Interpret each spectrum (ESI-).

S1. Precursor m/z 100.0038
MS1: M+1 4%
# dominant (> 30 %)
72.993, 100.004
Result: Likely formula C3H3NO3 ([M-H]-, ion C3H2NO3-). A better scan would help confirm this. tR 468 s. Collision energy 40.
Annotated peaks: 100.004 C3H2NO3- precursor | 72.993 C2HO3- (loss of HCN)
Possible structures for C3H3NO3 [M-H]- (probability): 2-cyano-2-hydroxyacetic acid, N#CC(O)C(=O)O (in silico), p=0.11 | 4-hydroxy-2H-1,2-oxazol-5-one, O=c1o[nH]cc1O, p=0.03 | none of these, p=0.86

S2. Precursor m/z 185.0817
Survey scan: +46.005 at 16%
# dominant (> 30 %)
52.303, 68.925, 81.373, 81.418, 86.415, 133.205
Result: Tentative composition C9H13O4-. A better scan would help confirm this. Much of the strong signal is not assigned to this ion. tR 469 s. Collision energy 40.

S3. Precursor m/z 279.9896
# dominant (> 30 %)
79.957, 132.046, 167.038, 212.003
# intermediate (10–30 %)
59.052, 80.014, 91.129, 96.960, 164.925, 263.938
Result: [M-H+HCOONa]- of C8H7NO4S; a weak lead is Indoxyl sulfate, O=S(=O)(O)Oc1c[nH]c2ccccc12 or something close to it. This ion alone may not settle the call. tR 468 s. Collision energy 40.
Annotated peaks: 212.003 C8H6NO4S- (loss of CHNaO2) | 132.046 C8H6NO- | 96.960 HO4S- | 80.014 C4H2NO-

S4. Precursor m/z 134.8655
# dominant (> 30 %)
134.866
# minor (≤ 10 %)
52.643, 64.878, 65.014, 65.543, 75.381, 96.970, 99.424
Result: Reads as inorganic or metal-containing ion. A better scan would help confirm this. tR 467 s. Collision energy 40.

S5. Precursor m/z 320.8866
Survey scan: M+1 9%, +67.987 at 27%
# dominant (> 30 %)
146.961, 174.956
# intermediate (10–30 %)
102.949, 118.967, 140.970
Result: Reads as inorganic or metal-containing ion. tR 466 s. Collision energy 40.

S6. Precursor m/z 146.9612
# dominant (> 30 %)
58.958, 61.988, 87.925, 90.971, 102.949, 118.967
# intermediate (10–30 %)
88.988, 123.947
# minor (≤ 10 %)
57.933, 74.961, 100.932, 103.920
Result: Reads as inorganic or metal-containing ion. The spectrum may be mixed. tR 470 s. Collision energy 40.

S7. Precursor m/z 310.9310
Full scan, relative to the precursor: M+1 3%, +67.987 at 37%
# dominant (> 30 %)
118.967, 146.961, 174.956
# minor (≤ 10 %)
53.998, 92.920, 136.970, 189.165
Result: Reads as inorganic or metal-containing ion. tR 466 s. Collision energy 40.

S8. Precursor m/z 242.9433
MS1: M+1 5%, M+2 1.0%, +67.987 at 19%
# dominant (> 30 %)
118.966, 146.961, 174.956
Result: Reads as inorganic or metal-containing ion. A better scan would help confirm this. tR 470 s. Collision energy 40.

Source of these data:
Sample origin: Canis lupus familiaris
Instrument: Thermo Q Exactive Orbitrap
Preparation in this study: Serum (100 µL) precipitated with 8:1:1 acetonitrile:methanol:acetone, dried, reconstituted in 0.1% formic acid; reversed-phase C18-PFP UHPLC, Q Exactive Orbitrap, positive and negative ESI separate injections.
Material: serum
Run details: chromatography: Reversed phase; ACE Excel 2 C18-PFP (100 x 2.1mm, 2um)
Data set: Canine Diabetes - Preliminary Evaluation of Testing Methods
